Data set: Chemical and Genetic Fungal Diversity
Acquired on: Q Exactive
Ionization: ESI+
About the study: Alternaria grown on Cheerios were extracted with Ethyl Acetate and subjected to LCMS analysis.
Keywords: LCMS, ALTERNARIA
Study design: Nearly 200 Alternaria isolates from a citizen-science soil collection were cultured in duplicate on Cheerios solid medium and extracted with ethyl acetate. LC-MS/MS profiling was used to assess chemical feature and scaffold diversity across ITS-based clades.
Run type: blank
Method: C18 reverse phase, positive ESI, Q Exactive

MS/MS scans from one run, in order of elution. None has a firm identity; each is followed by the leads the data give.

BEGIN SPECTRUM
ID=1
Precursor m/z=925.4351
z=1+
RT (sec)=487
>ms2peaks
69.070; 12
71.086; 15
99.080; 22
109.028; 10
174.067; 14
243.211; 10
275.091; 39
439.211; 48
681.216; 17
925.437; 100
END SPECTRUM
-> Best ion formula, uncertain: C44H70NaO19+. This ion alone may not settle the call.
Annotated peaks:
m/z 925.437 precursor
m/z 439.211 C26H31O6+
m/z 275.091 C15H15O5+
m/z 243.211 C18H27+
m/z 174.067 C11H10O2+•
m/z 109.028 C6H5O2+
m/z 99.080 C6H11O+
m/z 71.086 C5H11+
m/z 69.070 C5H9+

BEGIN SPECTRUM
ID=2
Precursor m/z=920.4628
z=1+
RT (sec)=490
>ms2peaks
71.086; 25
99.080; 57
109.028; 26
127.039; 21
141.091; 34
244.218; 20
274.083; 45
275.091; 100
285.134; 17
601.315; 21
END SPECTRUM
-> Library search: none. Formula: undetermined. Fragments with one fitting formula: 141.091 C8H13O2+, 127.039 C6H7O3+, 109.028 C6H5O2+, 99.080 C6H11O+, 71.086 C5H11+.

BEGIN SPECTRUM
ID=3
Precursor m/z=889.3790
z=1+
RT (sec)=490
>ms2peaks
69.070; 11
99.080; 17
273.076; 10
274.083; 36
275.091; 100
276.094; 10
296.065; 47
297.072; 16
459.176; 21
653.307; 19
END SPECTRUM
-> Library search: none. Formula: undetermined. Fragments with one fitting formula: 99.080 C6H11O+, 69.070 C5H9+.

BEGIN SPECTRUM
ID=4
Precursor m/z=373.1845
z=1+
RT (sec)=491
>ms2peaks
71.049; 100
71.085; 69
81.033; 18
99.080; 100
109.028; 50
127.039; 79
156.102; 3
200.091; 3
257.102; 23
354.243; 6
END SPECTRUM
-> Best ion formula, uncertain: C18H29O8+.
Annotated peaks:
m/z 257.102 C12H17O6+
m/z 127.039 C6H7O3+
m/z 109.028 C6H5O2+
m/z 99.080 C6H11O+
m/z 81.033 C5H5O+
m/z 71.085 C5H11+
m/z 71.049 C4H7O+

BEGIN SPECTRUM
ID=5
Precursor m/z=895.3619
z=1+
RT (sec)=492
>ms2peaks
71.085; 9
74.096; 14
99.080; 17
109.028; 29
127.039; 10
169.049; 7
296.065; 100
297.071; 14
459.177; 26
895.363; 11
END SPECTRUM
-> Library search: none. Formula: undetermined. Fragments with one fitting formula: 169.049 C8H9O4+, 127.039 C6H7O3+, 109.028 C6H5O2+, 99.080 C6H11O+, 74.096 C4H12N+, 71.085 C5H11+.

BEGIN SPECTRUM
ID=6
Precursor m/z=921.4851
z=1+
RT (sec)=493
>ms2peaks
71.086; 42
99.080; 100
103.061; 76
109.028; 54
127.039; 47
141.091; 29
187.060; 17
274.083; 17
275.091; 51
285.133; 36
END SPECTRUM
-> C44H74NO19+; most likely C44H70O19 as [M+NH4]+. No structure assigned. What was isolated is the M+1 isotope of that ion.

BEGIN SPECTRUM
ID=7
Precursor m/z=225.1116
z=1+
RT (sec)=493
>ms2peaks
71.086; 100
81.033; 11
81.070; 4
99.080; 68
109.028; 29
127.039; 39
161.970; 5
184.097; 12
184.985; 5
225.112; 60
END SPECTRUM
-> C12H17O4+; most likely C12H16O4 as [M+H]+. No structure assigned.
Annotated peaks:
m/z 225.112 precursor
m/z 127.039 C6H7O3+
m/z 109.028 C6H5O2+
m/z 99.080 C6H11O+
m/z 81.033 C5H5O+
m/z 71.086 C5H11+

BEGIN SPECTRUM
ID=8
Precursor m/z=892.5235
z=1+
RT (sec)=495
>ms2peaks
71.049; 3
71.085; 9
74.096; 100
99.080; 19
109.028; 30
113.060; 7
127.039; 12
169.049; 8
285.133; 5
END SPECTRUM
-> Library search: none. Formula: undetermined. Fragments with one fitting formula: 169.049 C8H9O4+, 127.039 C6H7O3+, 113.060 C6H9O2+, 109.028 C6H5O2+, 99.080 C6H11O+, 74.096 C4H12N+, 71.085 C5H11+.

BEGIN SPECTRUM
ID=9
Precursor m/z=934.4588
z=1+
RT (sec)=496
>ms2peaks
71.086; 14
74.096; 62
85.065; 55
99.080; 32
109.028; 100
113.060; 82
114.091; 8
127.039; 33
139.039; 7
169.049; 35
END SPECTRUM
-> Best ion formula, uncertain: C44H72NO20+.
Annotated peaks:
m/z 169.049 C8H9O4+
m/z 139.039 C7H7O3+
m/z 127.039 C6H7O3+
m/z 113.060 C6H9O2+
m/z 109.028 C6H5O2+
m/z 99.080 C6H11O+
m/z 85.065 C5H9O+
m/z 71.086 C5H11+

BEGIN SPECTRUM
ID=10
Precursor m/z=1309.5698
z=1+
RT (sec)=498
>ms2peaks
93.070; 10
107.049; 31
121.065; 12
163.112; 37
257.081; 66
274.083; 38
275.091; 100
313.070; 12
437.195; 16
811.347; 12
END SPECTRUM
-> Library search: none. Formula: undetermined. Fragments with one fitting formula: 163.112 C11H15O+, 121.065 C8H9O+, 107.049 C7H7O+, 93.070 C7H9+.

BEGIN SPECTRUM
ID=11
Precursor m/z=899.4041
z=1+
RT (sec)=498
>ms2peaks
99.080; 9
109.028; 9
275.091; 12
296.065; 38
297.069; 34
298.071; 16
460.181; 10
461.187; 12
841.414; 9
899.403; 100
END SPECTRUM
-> Best ion formula, uncertain: C42H68KO18+. This ion alone may not settle the call.
Annotated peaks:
m/z 899.403 precursor
m/z 460.181 C35H24O+•
m/z 296.065 C12H17KO6+•
m/z 275.091 C15H15O5+
m/z 109.028 C6H5O2+
m/z 99.080 C6H11O+

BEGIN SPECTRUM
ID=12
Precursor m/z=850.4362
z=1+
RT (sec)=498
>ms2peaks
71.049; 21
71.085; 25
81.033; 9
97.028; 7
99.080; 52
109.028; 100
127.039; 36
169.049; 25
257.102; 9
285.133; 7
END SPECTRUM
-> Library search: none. Formula: undetermined. Fragments with one fitting formula: 169.049 C8H9O4+, 127.039 C6H7O3+, 109.028 C6H5O2+, 99.080 C6H11O+, 97.028 C5H5O2+, 81.033 C5H5O+, 71.085 C5H11+, 71.049 C4H7O+.

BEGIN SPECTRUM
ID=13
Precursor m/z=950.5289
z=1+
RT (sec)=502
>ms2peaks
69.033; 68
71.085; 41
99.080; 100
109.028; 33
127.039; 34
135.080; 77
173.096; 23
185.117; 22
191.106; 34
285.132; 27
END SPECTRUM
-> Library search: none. Formula: undetermined. Fragments with one fitting formula: 135.080 C9H11O+, 127.039 C6H7O3+, 109.028 C6H5O2+, 99.080 C6H11O+, 71.085 C5H11+, 69.033 C4H5O+.

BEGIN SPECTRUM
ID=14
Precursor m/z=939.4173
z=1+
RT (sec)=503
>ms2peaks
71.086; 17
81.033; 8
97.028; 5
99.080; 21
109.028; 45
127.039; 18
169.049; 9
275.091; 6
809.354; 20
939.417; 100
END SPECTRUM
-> Best ion formula, uncertain: C44H68NaO20+.
Annotated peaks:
m/z 939.417 precursor
m/z 809.354 C38H58NaO17+
m/z 275.091 C15H15O5+
m/z 169.049 C8H9O4+
m/z 127.039 C6H7O3+
m/z 109.028 C6H5O2+
m/z 99.080 C6H11O+
m/z 97.028 C5H5O2+
m/z 81.033 C5H5O+
m/z 71.086 C5H11+

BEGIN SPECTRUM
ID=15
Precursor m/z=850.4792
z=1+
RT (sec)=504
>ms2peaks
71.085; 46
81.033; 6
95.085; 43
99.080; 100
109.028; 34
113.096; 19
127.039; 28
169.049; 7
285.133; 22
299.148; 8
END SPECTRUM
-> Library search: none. Formula: undetermined. Fragments with one fitting formula: 169.049 C8H9O4+, 127.039 C6H7O3+, 113.096 C7H13O+, 109.028 C6H5O2+, 99.080 C6H11O+, 95.085 C7H11+, 81.033 C5H5O+, 71.085 C5H11+.

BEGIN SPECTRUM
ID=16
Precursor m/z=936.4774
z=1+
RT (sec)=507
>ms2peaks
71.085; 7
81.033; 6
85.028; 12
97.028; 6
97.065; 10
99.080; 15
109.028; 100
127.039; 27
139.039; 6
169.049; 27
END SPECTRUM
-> Best ion formula, uncertain: C44H74NO20+.
Annotated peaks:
m/z 169.049 C8H9O4+
m/z 139.039 C7H7O3+
m/z 127.039 C6H7O3+
m/z 109.028 C6H5O2+
m/z 99.080 C6H11O+
m/z 97.065 C6H9O+
m/z 97.028 C5H5O2+
m/z 85.028 C4H5O2+
m/z 81.033 C5H5O+
m/z 71.085 C5H11+

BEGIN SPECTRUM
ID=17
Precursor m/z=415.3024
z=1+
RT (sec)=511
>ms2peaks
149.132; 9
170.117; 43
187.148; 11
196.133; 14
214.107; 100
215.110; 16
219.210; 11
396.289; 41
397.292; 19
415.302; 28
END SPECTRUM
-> Best ion formula, uncertain: C26H40NO3+. What was isolated is the M+1 isotope of that ion.

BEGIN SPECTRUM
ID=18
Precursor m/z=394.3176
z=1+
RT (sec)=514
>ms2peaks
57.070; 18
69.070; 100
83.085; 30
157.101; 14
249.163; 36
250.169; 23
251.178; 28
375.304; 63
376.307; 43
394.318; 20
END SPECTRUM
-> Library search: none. Formula: undetermined. Losses from the precursor: H2O to 376.307. Fragments with one fitting formula: 157.101 C12H13+, 83.085 C6H11+, 69.070 C5H9+, 57.070 C4H9+.

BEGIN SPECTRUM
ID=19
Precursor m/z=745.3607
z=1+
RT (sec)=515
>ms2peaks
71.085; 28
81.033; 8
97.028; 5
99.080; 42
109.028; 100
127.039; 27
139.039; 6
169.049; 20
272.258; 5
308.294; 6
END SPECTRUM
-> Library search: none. Formula: undetermined. Fragments with one fitting formula: 169.049 C8H9O4+, 139.039 C7H7O3+, 127.039 C6H7O3+, 109.028 C6H5O2+, 99.080 C6H11O+, 97.028 C5H5O2+, 81.033 C5H5O+, 71.085 C5H11+.

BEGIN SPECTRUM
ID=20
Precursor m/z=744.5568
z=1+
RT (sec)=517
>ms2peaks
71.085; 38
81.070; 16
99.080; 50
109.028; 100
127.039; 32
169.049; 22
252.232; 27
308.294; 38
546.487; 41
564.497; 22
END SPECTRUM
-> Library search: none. Tentative formulas, best first: C48H74NO5+, score 0.13. Fragments with one fitting formula: 127.039 C6H7O3+, 109.028 C6H5O2+, 99.080 C6H11O+, 81.070 C6H9+, 71.085 C5H11+.

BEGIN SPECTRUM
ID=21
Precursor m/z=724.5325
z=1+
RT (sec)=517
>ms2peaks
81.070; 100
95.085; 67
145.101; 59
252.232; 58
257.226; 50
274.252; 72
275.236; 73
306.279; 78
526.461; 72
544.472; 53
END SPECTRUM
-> Likely the lipid HexCer 35:4;O3 (C41H73NO9, [M+H]+).
Annotated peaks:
m/z 544.472 C35H62NO3+
m/z 526.461 C35H60NO2+
m/z 306.279 C20H36NO+
m/z 275.236 C19H31O+
m/z 274.252 C19H32N+
m/z 257.226 C19H29+
m/z 252.232 C16H30NO+
m/z 145.101 C11H13+
m/z 95.085 C7H11+
m/z 81.070 C6H9+

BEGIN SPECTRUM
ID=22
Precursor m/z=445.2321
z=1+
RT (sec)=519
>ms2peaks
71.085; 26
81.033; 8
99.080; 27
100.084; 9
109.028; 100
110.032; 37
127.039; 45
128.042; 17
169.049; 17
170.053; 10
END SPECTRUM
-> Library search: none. Tentative formulas, best first: C24H33N2O6+, score 0.48. Fragments with one fitting formula: 169.049 C8H9O4+, 127.039 C6H7O3+, 109.028 C6H5O2+, 99.080 C6H11O+, 81.033 C5H5O+, 71.085 C5H11+.

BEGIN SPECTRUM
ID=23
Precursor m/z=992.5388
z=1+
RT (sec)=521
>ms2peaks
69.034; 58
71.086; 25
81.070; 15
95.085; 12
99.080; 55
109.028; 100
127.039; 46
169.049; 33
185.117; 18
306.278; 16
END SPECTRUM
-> Best ion formula, uncertain: C48H82NO20+.
Annotated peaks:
m/z 306.278 C20H36NO+
m/z 185.117 C10H17O3+
m/z 169.049 C8H9O4+
m/z 127.039 C6H7O3+
m/z 109.028 C6H5O2+
m/z 99.080 C6H11O+
m/z 95.085 C7H11+
m/z 81.070 C6H9+
m/z 71.086 C5H11+
m/z 69.034 C4H5O+

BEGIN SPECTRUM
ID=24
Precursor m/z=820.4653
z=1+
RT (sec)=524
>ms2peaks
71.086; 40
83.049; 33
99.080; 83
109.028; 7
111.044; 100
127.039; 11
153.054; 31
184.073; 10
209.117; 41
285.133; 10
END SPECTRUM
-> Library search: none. Formula: undetermined. Fragments with one fitting formula: 153.054 C8H9O3+, 127.039 C6H7O3+, 111.044 C6H7O2+, 109.028 C6H5O2+, 99.080 C6H11O+, 83.049 C5H7O+, 71.086 C5H11+.

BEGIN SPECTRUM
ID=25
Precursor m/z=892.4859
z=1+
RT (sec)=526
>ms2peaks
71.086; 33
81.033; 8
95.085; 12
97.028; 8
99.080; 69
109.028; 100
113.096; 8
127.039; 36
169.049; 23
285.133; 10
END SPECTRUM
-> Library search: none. Formula: undetermined. Fragments with one fitting formula: 169.049 C8H9O4+, 127.039 C6H7O3+, 113.096 C7H13O+, 109.028 C6H5O2+, 99.080 C6H11O+, 97.028 C5H5O2+, 95.085 C7H11+, 81.033 C5H5O+, 71.086 C5H11+.

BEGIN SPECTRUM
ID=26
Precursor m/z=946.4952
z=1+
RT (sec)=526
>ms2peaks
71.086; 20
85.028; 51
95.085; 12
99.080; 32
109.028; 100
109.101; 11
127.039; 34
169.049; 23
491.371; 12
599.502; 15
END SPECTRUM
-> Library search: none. Formula: undetermined. Fragments with one fitting formula: 169.049 C8H9O4+, 127.039 C6H7O3+, 109.101 C8H13+, 109.028 C6H5O2+, 99.080 C6H11O+, 95.085 C7H11+, 85.028 C4H5O2+, 71.086 C5H11+.

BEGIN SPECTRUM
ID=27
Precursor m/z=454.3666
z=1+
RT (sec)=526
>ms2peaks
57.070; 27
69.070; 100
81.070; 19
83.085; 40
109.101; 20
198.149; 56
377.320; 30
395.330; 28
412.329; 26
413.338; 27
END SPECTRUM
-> Best ion formula, uncertain: C30H48NO2+.
Annotated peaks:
m/z 395.330 C28H43O+
m/z 377.320 C28H41+
m/z 198.149 C11H20NO2+
m/z 109.101 C8H13+
m/z 83.085 C6H11+
m/z 81.070 C6H9+
m/z 69.070 C5H9+
m/z 57.070 C4H9+

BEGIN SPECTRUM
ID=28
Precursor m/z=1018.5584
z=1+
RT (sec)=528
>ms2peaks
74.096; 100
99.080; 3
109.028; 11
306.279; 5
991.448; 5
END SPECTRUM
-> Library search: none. Formula: undetermined. Fragments with one fitting formula: 109.028 C6H5O2+, 74.096 C4H12N+.

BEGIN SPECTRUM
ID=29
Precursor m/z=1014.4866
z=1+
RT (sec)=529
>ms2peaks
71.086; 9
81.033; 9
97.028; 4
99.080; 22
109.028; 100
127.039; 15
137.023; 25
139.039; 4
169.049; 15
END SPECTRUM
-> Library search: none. Formula: undetermined. Fragments with one fitting formula: 169.049 C8H9O4+, 127.039 C6H7O3+, 109.028 C6H5O2+, 99.080 C6H11O+, 81.033 C5H5O+, 71.086 C5H11+.

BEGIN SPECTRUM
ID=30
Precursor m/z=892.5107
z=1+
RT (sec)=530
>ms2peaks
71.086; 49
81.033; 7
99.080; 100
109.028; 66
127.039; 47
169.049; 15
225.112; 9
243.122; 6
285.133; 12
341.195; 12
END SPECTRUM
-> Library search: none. Formula: undetermined. Fragments with one fitting formula: 169.049 C8H9O4+, 127.039 C6H7O3+, 109.028 C6H5O2+, 99.080 C6H11O+, 81.033 C5H5O+, 71.086 C5H11+.

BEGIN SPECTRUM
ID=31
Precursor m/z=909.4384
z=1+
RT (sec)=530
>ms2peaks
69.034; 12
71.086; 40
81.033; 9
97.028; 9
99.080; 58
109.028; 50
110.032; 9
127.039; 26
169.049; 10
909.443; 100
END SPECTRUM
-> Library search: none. Formula: undetermined. Fragments with one fitting formula: 127.039 C6H7O3+, 109.028 C6H5O2+, 99.080 C6H11O+, 97.028 C5H5O2+, 81.033 C5H5O+, 71.086 C5H11+, 69.034 C4H5O+.

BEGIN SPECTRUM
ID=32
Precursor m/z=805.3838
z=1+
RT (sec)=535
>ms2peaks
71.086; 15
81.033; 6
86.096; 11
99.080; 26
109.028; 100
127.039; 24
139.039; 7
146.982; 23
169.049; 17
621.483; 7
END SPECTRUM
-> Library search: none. Formula: undetermined. Fragments with one fitting formula: 169.049 C8H9O4+, 139.039 C7H7O3+, 127.039 C6H7O3+, 109.028 C6H5O2+, 99.080 C6H11O+, 86.096 C5H12N+, 81.033 C5H5O+, 71.086 C5H11+.

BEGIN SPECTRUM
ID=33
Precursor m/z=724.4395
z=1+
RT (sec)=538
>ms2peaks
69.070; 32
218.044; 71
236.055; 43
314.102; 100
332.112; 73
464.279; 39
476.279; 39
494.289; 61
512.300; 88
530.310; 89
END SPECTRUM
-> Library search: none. Tentative formulas, best first: C42H62NO9+, score 0.35. Fragments with one fitting formula: 69.070 C5H9+.

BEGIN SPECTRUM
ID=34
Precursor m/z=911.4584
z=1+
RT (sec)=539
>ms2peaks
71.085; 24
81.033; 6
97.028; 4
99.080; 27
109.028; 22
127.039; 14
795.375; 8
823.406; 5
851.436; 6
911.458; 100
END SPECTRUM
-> C44H72NaO18+; most likely C44H72O18 as [M+Na]+. No structure assigned.
Annotated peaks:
m/z 911.458 precursor
m/z 851.436 C42H68NaO16+
m/z 823.406 C40H64NaO16+
m/z 795.375 C38H60NaO16+
m/z 127.039 C6H7O3+
m/z 109.028 C6H5O2+
m/z 99.080 C6H11O+
m/z 97.028 C5H5O2+
m/z 81.033 C5H5O+
m/z 71.085 C5H11+
